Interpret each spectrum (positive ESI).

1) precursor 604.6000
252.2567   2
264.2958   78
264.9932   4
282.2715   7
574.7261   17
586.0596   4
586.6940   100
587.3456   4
Ion formula C40H78NO2+; adduct and structure open. This scan alone may not settle the call. Much of the strong signal is not assigned to this ion. Eluted at 3846 s.

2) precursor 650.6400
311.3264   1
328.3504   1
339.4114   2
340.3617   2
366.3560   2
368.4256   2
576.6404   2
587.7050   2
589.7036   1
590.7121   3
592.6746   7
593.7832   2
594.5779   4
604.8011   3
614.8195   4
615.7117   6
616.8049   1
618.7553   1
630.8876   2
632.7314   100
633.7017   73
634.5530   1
Tentative composition C42H84NO3+. This scan alone may not settle the call. Much of the strong signal is not assigned to this ion. Eluted at 3850 s.

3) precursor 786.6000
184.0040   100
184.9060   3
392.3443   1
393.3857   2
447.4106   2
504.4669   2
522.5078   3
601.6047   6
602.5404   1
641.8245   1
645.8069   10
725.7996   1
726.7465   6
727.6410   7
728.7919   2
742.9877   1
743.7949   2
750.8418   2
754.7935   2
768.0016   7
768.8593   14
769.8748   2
Tentative composition C44H85NO8P+. Eluted at 3851 s.

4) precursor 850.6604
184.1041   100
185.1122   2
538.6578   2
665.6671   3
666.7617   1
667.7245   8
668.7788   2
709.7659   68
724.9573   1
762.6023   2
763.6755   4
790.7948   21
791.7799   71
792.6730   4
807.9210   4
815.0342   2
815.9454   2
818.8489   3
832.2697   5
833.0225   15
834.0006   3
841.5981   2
Tentative composition C50H93NO7P+. This scan alone may not settle the call. Much of the strong signal is not assigned to this ion. Eluted at 3853 s.

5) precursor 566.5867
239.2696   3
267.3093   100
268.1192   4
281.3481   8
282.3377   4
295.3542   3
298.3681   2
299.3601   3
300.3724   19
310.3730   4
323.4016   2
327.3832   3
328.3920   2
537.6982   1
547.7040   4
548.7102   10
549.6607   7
Ion formula C37H76NO2+; adduct and structure open. This scan alone may not settle the call. Much of the strong signal is not assigned to this ion. Eluted at 3857 s.

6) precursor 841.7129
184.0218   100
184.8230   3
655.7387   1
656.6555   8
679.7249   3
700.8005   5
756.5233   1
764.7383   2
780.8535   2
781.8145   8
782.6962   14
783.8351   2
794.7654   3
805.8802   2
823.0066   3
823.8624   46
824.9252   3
Tentative composition C49H98N2O6P+. This scan alone may not settle the call. Much of the strong signal is not assigned to this ion. Eluted at 3858 s.

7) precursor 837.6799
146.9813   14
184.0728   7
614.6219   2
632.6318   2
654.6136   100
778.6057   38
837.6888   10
Probably SM 42:1;O2, C47H95N2O6P, as [M+Na]+. Eluted at 3860 s.
Peaks: 837.6888: C47H95N2NaO6P+ precursor | 778.6057: C44H86NNaO6P+ loss of C3H9N | 146.9813: C2H5NaO4P+

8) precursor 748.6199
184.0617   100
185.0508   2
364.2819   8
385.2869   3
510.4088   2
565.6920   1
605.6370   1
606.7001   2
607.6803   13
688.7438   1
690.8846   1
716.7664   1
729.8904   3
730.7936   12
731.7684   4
Tentative composition C42H87NO7P+. This scan alone may not settle the call. Eluted at 3869 s.

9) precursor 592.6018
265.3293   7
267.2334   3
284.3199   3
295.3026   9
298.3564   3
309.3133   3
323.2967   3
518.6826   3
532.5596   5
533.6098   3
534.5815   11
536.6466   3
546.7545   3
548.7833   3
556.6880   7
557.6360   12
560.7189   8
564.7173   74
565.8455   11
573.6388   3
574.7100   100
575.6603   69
Ion formula C39H78NO2+; adduct and structure open. This scan alone may not settle the call. Eluted at 3874 s.

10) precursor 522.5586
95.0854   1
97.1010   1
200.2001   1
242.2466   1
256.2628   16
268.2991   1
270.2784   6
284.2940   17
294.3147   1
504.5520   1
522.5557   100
[M+H]+ of C35H71NO; a weak lead is N-heptadecyloctadecanamide, CCCCCCCCCCCCCCCCCNC(=O)CCCCCCCCCCCCCCCCC or something close to it. Eluted at 3882 s.
Candidates for C35H71NO [M+H]+, with the chance of each: N-heptadecyloctadecanamide, CCCCCCCCCCCCCCCCCNC(=O)CCCCCCCCCCCCCCCCC (23%) | CCCCCCCCCCCCCCCCCCCNC(=O)CCCCCCCCCCCCCCC (in silico) (13%) | N-octadecylheptadecanamide, CCCCCCCCCCCCCCCCCCNC(=O)CCCCCCCCCCCCCCCC (3%) | other (61%)
Peaks: 522.5557: C35H72NO+ precursor | 504.5520: C35H70N+ loss of H2O | 294.3147: C20H40N+ | 284.2940: C18H38NO+ | 270.2784: C17H36NO+ | 268.2991: C18H38N+ | 256.2628: C16H34NO+

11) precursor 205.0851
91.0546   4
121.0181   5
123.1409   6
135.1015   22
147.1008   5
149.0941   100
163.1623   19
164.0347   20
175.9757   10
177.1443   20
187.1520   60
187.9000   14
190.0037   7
Tentative composition C12H13O3+. This scan alone may not settle the call. Much of the strong signal is not assigned to this ion. Eluted at 3884 s.

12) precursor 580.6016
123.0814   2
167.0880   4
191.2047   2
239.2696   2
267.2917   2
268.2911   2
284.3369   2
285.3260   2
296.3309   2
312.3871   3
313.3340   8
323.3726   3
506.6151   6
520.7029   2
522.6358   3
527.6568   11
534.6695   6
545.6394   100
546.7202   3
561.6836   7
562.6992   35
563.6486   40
Tentative composition C38H78NO2+. Much of the strong signal is not assigned to this ion. Eluted at 3886 s.

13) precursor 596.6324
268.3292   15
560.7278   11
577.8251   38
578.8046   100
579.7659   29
Tentative composition C39H82NO2+. Eluted at 3888 s.

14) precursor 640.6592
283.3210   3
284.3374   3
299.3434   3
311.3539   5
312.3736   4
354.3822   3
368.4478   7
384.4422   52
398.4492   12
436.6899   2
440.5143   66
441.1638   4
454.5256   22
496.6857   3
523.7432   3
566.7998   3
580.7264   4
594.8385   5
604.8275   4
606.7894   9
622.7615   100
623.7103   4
Tentative composition C41H86NO3+. This scan alone may not settle the call. Eluted at 3895 s.

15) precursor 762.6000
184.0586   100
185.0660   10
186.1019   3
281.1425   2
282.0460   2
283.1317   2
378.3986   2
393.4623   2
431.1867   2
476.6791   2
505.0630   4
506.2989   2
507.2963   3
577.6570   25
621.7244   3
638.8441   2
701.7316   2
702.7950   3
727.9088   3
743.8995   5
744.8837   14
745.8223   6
Tentative composition C42H85NO8P+. Eluted at 3897 s.

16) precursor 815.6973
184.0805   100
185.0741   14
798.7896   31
Tentative composition C47H96N2O6P+. Eluted at 3899 s.

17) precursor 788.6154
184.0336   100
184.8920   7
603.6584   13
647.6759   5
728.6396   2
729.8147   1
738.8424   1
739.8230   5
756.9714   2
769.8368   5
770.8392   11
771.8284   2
Tentative composition C44H87NO8P+. This scan alone may not settle the call. Eluted at 3900 s.

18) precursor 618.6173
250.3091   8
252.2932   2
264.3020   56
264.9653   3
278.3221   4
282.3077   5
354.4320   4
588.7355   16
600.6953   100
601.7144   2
Ion formula C41H80NO2+; adduct and structure open. This scan alone may not settle the call. Much of the strong signal is not assigned to this ion. Eluted at 3900 s.

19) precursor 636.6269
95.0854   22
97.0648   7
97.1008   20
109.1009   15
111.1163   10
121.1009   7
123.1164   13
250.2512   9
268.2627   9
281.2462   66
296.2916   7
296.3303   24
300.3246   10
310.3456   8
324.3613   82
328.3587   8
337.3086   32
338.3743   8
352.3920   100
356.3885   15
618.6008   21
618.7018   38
Probably Cer 41:1;O2, C41H81NO3, as [M+H]+. Eluted at 3900 s.
Peaks: 356.3885: C23H50NO+ | 352.3920: C24H50N+ | 337.3086: C22H41O2+ | 328.3587: C21H46NO+ | 324.3613: C22H46N+ | 310.3456: C21H44N+ | 300.3246: C19H42NO+ | 296.3303: C20H42N+ | 281.2462: C18H33O2+ | 268.2627: C17H34NO+ | 250.2512: C17H32N+ | 123.1164: C9H15+ | 121.1009: C9H13+ | 111.1163: C8H15+ | 109.1009: C8H13+ | 97.1008: C7H13+ | 97.0648: C6H9O+ | 95.0854: C7H11+

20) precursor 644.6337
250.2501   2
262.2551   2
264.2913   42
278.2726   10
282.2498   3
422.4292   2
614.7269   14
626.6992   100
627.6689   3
Ion formula C43H82NO2+; adduct and structure open. This scan alone may not settle the call. Much of the strong signal is not assigned to this ion. Eluted at 3908 s.

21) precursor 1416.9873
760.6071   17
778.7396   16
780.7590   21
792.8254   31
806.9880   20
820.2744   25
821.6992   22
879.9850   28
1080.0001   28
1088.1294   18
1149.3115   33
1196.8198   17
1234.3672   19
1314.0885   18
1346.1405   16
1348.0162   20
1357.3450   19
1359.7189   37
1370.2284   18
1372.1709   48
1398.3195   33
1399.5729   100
Tentative composition C77H144NO17P2+. Much of the strong signal is not assigned to this ion. Eluted at 3920 s.

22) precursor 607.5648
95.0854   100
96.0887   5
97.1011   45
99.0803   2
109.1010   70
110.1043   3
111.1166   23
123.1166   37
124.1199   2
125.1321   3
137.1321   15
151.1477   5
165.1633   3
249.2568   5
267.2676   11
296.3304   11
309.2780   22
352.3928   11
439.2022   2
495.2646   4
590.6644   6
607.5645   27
Ion formula C39H75O4+; adduct and structure open. Eluted at 3923 s.
Peaks: 607.5645: C39H75O4+ precursor | 309.2780: C20H37O2+ | 267.2676: C18H35O+ | 249.2568: C18H33+ | 151.1477: C11H19+ | 137.1321: C10H17+ | 123.1166: C9H15+ | 111.1166: C8H15+ | 109.1010: C8H13+ | 97.1011: C7H13+ | 95.0854: C7H11+

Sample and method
Source: Homo sapiens
MS platform: LTQ Orbitrap Velos
Study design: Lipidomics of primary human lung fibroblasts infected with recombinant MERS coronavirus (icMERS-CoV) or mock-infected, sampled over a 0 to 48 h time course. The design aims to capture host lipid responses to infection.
Material: primary lung fibroblasts
Time: 12 h
Method: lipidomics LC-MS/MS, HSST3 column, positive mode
Treatment: icMERS-CoV infection
Project: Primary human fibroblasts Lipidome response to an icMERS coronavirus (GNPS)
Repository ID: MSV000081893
